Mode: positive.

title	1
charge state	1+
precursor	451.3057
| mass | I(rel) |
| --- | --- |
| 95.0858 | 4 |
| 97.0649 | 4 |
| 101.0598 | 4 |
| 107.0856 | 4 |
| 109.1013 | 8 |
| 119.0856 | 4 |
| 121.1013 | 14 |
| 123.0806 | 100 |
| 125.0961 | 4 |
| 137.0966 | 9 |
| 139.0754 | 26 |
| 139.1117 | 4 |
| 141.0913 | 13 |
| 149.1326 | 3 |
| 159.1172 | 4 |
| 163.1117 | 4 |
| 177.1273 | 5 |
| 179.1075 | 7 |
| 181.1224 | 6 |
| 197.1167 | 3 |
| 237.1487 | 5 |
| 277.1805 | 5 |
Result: Tentative composition C26H43O6+. Estimated probability 0.61. It comes off at 10.8 min.
Fragment ions: 109.1013 = C8H13+; 139.0754 = C8H11O2+; 141.0913 = C8H13O2+; 163.1117 = C11H15O+; 177.1273 = C12H17O+; 179.1075 = C11H15O2+; 181.1224 = C11H17O2+; 237.1487 = C14H21O3+; 277.1805 = C17H25O3+
Ranked candidates for C26H42O6 [M+H]+: Strasseriolide C, CC1=CC(C)C(=O)CC(O)C(C)=CC(C)CC(C)CCC(C(C)C(=O)O)OC(=O)C(C)C1: 10%; something else: 90%

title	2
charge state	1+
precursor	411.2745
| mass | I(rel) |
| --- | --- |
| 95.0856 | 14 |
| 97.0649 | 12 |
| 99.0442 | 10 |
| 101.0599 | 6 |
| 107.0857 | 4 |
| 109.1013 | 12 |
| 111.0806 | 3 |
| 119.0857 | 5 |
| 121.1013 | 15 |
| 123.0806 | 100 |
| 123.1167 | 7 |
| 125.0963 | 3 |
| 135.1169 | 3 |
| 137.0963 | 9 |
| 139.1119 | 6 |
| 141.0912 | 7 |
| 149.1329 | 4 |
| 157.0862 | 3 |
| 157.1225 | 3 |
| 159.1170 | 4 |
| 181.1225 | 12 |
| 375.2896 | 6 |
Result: Tentative composition C23H39O6+. Estimated probability 0.61. It comes off at 10.3 min.
Fragment ions: 95.0856 = C7H11+; 97.0649 = C6H9O+; 99.0442 = C5H7O2+; 101.0599 = C5H9O2+; 107.0857 = C8H11+; 109.1013 = C8H13+; 119.0857 = C9H11+; 123.1167 = C9H15+; 139.1119 = C9H15O+; 141.0912 = C8H13O2+; 181.1225 = C11H17O2+

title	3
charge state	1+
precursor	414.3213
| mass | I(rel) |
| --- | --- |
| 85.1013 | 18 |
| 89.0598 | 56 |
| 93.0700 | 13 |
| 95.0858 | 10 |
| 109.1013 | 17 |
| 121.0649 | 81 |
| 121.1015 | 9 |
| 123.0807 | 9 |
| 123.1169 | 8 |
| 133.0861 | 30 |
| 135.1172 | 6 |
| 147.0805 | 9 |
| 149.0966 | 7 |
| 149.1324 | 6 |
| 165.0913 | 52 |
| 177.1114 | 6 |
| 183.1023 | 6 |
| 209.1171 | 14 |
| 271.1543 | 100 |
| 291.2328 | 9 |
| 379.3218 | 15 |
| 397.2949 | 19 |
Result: Ion C23H44NO5+, likely [M+NH4]+ of C23H40O5; structure open. Estimated probability 0.97. It comes off at 10.6 min.
Fragment ions: 85.1013 = C6H13+; 93.0700 = C7H9+; 95.0858 = C7H11+; 109.1013 = C8H13+; 121.0649 = C8H9O+; 123.1169 = C9H15+; 135.1172 = C10H15+; 147.0805 = C10H11O+; 149.0966 = C10H13O+; 149.1324 = C11H17+; 165.0913 = C10H13O2+; 183.1023 = C10H15O3+; 209.1171 = C12H17O3+; 271.1543 = C14H23O5+; 397.2949 = C23H41O5+ (loss of NH3)
Ranked candidates for C23H40O5 [M+NH4]+: CCCCCCC(C)(C)c1ccc(OCCOCCOCCOCCO)cc1: 30%; something else: 70%

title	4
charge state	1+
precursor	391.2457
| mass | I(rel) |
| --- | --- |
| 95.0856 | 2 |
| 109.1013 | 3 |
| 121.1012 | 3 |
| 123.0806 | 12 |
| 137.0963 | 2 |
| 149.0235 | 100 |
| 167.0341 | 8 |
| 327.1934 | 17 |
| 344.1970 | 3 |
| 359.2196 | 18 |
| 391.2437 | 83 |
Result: Tentative composition C21H36NaO5+. Estimated probability 0.68. It comes off at 10.5 min.
Fragment ions: 149.0235 = C8H5O3+; 167.0341 = C8H7O4+; 359.2196 = C20H32NaO4+ (loss of CH4O); 391.2437 = precursor

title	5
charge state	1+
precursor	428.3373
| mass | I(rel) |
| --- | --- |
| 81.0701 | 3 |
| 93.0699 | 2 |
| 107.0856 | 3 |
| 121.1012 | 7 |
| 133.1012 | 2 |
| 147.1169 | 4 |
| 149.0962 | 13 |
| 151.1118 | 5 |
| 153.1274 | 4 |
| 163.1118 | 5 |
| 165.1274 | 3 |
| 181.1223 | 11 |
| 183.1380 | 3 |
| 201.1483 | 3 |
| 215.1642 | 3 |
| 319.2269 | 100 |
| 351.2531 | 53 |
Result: The ion is C24H46NO5+. A better scan would help confirm this. Much of the strong signal is not assigned to this ion. It comes off at 10.5 min.

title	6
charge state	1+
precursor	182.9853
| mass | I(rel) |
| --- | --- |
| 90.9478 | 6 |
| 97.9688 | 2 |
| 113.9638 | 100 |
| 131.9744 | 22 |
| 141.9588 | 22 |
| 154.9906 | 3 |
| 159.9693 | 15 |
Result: Likely inorganic or metal-containing ion. Estimated probability 0.80. It comes off at 12.5 min.

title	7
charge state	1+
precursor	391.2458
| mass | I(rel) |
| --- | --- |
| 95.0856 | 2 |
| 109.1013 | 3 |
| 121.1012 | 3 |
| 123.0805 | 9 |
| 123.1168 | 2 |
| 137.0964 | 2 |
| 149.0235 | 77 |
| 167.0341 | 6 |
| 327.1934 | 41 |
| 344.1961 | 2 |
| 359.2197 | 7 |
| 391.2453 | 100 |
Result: Tentative composition C21H36NaO5+. Estimated probability 0.68. It comes off at 10.4 min.
Fragment ions: 149.0235 = C8H5O3+; 167.0341 = C8H7O4+; 359.2197 = C20H32NaO4+ (loss of CH4O); 391.2453 = precursor

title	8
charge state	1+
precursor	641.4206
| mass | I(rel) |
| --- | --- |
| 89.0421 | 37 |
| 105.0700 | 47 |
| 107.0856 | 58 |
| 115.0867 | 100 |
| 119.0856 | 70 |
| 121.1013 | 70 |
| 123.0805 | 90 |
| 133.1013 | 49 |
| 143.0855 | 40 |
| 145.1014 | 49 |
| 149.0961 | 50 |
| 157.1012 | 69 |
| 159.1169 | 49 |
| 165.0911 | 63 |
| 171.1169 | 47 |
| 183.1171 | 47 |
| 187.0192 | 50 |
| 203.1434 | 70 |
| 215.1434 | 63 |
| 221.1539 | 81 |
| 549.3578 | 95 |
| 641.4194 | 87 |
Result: The ion is C42H57O5+. Estimated probability 0.95. It comes off at 10.1 min.
Fragment ions: 105.0700 = C8H9+; 107.0856 = C8H11+; 119.0856 = C9H11+; 143.0855 = C11H11+; 145.1014 = C11H13+; 149.0961 = C10H13O+; 157.1012 = C12H13+; 165.0911 = C10H13O2+; 171.1169 = C13H15+; 183.1171 = C14H15+; 203.1434 = C14H19O+; 215.1434 = C15H19O+; 221.1539 = C14H21O2+; 549.3578 = C35H49O5+ (loss of C7H8); 641.4194 = precursor
Ranked candidates for C42H58O6 [M+H-H2O]+: Fucoxanthin, CC(=O)OC1CC(C)(C)C(=C=CC(C)=CC=CC(C)=CC=CC=C(C)C=CC=C(C)C(=O)CC23OC2(C)CC(O)CC3(C)C)C(C)(O)C1: 23%; something else: 77%

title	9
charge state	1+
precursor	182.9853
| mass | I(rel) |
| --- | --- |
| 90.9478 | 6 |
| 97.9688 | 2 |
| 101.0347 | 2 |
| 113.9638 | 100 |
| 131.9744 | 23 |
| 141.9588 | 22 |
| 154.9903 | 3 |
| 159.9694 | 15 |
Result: Likely inorganic or metal-containing ion. Estimated probability 0.80. It comes off at 12.8 min.

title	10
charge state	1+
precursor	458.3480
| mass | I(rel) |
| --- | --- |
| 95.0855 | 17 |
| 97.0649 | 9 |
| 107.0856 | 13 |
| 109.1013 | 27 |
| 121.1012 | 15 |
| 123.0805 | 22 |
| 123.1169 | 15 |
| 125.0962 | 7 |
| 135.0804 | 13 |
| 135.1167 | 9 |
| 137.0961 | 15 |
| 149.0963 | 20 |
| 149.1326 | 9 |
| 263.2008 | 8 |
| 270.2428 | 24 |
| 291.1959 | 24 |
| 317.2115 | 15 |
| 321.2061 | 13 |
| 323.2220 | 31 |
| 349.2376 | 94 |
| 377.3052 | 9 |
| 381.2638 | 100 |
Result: Tentative composition C25H48NO6+. This ion alone may not settle the call. Estimated probability 0.83. It comes off at 10.3 min.
Fragment ions: 95.0855 = C7H11+; 97.0649 = C6H9O+; 107.0856 = C8H11+; 109.1013 = C8H13+; 123.1169 = C9H15+; 125.0962 = C8H13O+; 135.0804 = C9H11O+; 135.1167 = C10H15+; 149.0963 = C10H13O+; 149.1326 = C11H17+; 270.2428 = C16H32NO2+; 377.3052 = C24H41O3+ (loss of CH7NO3); 381.2638 = C22H37O5+ (loss of C3H11NO)

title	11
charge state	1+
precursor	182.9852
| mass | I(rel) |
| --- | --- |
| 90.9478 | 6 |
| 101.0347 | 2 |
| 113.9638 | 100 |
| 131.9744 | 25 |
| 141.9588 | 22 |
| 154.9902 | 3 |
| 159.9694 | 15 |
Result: Likely inorganic or metal-containing ion. Estimated probability 0.80. It comes off at 12.6 min.

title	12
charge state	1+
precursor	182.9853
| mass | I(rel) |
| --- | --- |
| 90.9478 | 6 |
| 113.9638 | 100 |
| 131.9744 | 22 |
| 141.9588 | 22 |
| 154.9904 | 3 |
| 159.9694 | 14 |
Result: Likely inorganic or metal-containing ion. Estimated probability 0.80. It comes off at 12.3 min.

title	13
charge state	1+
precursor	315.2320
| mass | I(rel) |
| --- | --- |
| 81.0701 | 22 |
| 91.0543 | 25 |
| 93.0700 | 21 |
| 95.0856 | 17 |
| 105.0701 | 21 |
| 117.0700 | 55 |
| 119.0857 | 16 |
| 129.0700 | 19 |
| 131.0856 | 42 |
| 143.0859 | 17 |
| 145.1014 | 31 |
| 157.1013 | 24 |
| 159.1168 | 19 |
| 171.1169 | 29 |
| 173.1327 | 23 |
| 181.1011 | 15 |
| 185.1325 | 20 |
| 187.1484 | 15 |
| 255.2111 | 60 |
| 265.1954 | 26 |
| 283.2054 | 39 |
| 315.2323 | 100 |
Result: A weak lead: FA 20:5;O methyl ester, C21H32O3, [M+H-H2O]+. Estimated probability 0.51. It comes off at 10.7 min.
Fragment ions: 81.0701 = C6H9+; 91.0543 = C7H7+; 93.0700 = C7H9+; 95.0856 = C7H11+; 105.0701 = C8H9+; 117.0700 = C9H9+; 119.0857 = C9H11+; 129.0700 = C10H9+; 131.0856 = C10H11+; 143.0859 = C11H11+; 145.1014 = C11H13+; 157.1013 = C12H13+; 171.1169 = C13H15+; 173.1327 = C13H17+; 185.1325 = C14H17+; 187.1484 = C14H19+; 255.2111 = C19H27+ (loss of C2H4O2); 265.1954 = C20H25+ (loss of CH6O2); 283.2054 = C20H27O+ (loss of CH4O); 315.2323 = precursor

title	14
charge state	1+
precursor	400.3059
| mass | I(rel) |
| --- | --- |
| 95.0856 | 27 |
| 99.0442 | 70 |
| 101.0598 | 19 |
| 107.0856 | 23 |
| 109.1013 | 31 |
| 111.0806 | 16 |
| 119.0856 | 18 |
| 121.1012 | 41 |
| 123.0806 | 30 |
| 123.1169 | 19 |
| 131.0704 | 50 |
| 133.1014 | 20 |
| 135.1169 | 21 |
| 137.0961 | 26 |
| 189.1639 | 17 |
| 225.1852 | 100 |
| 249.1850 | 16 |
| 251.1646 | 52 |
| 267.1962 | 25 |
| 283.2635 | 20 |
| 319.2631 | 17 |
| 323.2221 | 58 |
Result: Ion C22H42NO5+, likely [M+NH4]+ of C22H38O5; structure open. Estimated probability 0.78. It comes off at 10.2 min.
Fragment ions: 95.0856 = C7H11+; 99.0442 = C5H7O2+; 101.0598 = C5H9O2+; 107.0856 = C8H11+; 109.1013 = C8H13+; 111.0806 = C7H11O+; 119.0856 = C9H11+; 123.1169 = C9H15+; 131.0704 = C6H11O3+; 135.1169 = C10H15+; 189.1639 = C14H21+; 225.1852 = C14H25O2+; 267.1962 = C16H27O3+; 283.2635 = C18H35O2+; 319.2631 = C21H35O2+ (loss of CH7NO3); 323.2221 = C19H31O4+ (loss of C3H11NO)

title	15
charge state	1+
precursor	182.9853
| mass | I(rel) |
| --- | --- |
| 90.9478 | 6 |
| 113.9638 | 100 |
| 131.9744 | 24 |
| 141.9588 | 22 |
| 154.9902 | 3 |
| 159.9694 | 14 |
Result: Likely inorganic or metal-containing ion. Estimated probability 0.80. It comes off at 12.4 min.

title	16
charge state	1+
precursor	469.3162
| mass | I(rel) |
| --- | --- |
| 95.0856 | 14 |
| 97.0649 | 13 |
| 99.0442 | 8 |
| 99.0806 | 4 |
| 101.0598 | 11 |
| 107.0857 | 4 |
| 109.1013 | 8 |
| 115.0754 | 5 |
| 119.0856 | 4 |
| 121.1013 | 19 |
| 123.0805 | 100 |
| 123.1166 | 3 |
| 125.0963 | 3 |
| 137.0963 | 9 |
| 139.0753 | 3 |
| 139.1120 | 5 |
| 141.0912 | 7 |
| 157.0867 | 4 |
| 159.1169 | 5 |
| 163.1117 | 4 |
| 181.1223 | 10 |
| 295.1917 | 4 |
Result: Tentative composition C26H45O7+. Estimated probability 0.65. It comes off at 10.5 min.
Fragment ions: 95.0856 = C7H11+; 97.0649 = C6H9O+; 99.0442 = C5H7O2+; 99.0806 = C6H11O+; 101.0598 = C5H9O2+; 107.0857 = C8H11+; 109.1013 = C8H13+; 115.0754 = C6H11O2+; 119.0856 = C9H11+; 139.1120 = C9H15O+; 141.0912 = C8H13O2+; 181.1223 = C11H17O2+

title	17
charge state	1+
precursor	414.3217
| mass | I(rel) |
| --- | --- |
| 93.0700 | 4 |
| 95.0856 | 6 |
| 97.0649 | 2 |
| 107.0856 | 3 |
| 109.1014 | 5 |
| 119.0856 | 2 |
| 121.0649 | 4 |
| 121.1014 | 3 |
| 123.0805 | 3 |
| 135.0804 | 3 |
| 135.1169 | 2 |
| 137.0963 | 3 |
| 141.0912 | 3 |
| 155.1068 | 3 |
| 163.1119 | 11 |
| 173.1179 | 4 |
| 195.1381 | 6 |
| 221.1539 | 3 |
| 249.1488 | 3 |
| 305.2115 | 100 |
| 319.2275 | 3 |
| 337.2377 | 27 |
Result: Ion C23H44NO5+, likely [M+NH4]+ of C23H40O5; structure open. Much of the strong signal is not assigned to this ion. It comes off at 10.4 min.

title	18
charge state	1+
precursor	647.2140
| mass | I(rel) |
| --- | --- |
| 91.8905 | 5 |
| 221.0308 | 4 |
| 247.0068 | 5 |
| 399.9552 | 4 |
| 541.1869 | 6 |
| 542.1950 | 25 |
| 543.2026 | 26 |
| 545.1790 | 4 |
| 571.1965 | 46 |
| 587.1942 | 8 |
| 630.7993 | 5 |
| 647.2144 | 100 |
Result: Ion C36H31N4O8+, likely [M+H]+ of C36H30N4O8; structure open. Class: Tetrapyrroles and derivatives. A better scan would help confirm this. Estimated probability 0.82. It comes off at 11.0 min.
Fragment ions: 221.0308 = C8H5N4O4+; 247.0068 = C6H5N3O8+•; 571.1965 = C34H27N4O5+ (loss of C2H4O3); 587.1942 = C34H27N4O6+ (loss of C2H4O2); 647.2144 = precursor

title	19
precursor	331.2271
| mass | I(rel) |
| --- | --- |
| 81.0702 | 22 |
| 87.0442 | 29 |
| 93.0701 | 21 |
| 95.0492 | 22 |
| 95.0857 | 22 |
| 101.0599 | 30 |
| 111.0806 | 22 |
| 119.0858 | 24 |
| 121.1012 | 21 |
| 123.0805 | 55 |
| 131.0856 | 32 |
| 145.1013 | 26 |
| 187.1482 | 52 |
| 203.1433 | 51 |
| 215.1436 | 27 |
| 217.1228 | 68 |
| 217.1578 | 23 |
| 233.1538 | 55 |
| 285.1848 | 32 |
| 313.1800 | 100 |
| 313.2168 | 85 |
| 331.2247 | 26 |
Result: Tentative composition C21H31O3+. Estimated probability 0.84. It comes off at 10.4 min.
Fragment ions: 81.0702 = C6H9+; 87.0442 = C4H7O2+; 93.0701 = C7H9+; 95.0492 = C6H7O+; 95.0857 = C7H11+; 101.0599 = C5H9O2+; 111.0806 = C7H11O+; 119.0858 = C9H11+; 131.0856 = C10H11+; 145.1013 = C11H13+; 187.1482 = C14H19+; 203.1433 = C14H19O+; 215.1436 = C15H19O+; 217.1228 = C14H17O2+; 233.1538 = C15H21O2+ (loss of C6H10O); 285.1848 = C19H25O2+ (loss of C2H6O); 313.2168 = C21H29O2+ (loss of H2O); 331.2247 = precursor

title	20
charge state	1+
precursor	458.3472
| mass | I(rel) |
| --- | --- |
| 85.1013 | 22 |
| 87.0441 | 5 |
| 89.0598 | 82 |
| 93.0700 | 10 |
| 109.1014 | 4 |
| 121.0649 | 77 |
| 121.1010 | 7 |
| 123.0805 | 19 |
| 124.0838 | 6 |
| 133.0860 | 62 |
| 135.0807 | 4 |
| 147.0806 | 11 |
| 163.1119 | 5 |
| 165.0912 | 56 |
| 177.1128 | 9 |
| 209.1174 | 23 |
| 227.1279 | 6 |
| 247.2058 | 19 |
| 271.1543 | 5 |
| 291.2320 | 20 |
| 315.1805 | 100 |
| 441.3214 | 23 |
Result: [M+NH4]+ of C25H44O6; a weak lead is CCCCCCCCCc1ccc(OCCOCCOCCOCCOCCO)cc1 or something close to it. Estimated probability 0.51. It comes off at 10.6 min.
Fragment ions: 85.1013 = C6H13+; 87.0441 = C4H7O2+; 93.0700 = C7H9+; 121.0649 = C8H9O+; 147.0806 = C10H11O+; 163.1119 = C11H15O+; 165.0912 = C10H13O2+; 209.1174 = C12H17O3+; 227.1279 = C12H19O4+; 247.2058 = C17H27O+; 271.1543 = C14H23O5+; 315.1805 = C16H27O6+; 441.3214 = C25H45O6+ (loss of NH3)
Ranked candidates for C25H44O6 [M+NH4]+: CCCCCCC(C)(C)c1ccc(OCCOCCOCCOCCOCCO)cc1: 28%; CCCCCCCCCc1ccc(OCCOCCOCCOCCOCCO)cc1: 14%; something else: 58%

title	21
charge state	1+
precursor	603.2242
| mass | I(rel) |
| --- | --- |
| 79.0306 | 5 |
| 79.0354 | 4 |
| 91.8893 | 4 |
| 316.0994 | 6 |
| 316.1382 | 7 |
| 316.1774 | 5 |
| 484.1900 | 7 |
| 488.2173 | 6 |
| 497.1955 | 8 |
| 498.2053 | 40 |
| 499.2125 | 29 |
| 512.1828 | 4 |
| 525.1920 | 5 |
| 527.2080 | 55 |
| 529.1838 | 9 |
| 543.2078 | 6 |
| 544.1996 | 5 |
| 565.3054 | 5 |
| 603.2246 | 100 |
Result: Tentative composition C35H31N4O6+. Estimated probability 0.57. It comes off at 11.1 min.
Fragment ions: 316.0994 = C23H12N2+•; 497.1955 = C31H29O6+; 512.1828 = C29H26N3O6+ (loss of C6H5N); 525.1920 = C33H25N4O3+ (loss of C2H6O3); 527.2080 = C33H27N4O3+ (loss of C2H4O3); 603.2246 = precursor
Ranked candidates for C35H30N4O6 [M+H]+: C=CC1=C(C)C2=NC1=CC1=C(C)C3=C(O)C(O)(C(=O)OC)C(=C4N=C(C=c5[nH]c(c(C=C)c5C)=C2)C(C)=C4C=CC(=O)O)C3=N1: 46%; something else: 54%

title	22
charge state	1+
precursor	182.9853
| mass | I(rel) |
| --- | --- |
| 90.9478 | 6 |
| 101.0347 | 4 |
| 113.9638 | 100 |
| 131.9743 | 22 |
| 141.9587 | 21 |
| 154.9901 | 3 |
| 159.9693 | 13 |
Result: Likely inorganic or metal-containing ion. Estimated probability 0.80. It comes off at 12.5 min.

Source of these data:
Source: Pseudo-nitzschia cuspidata
Instrument: Q Exactive
Sample metadata: method: Q Exactive; treatment: jasmonic acid
Study: 220420 PcuspJA EnvMetabOrbi
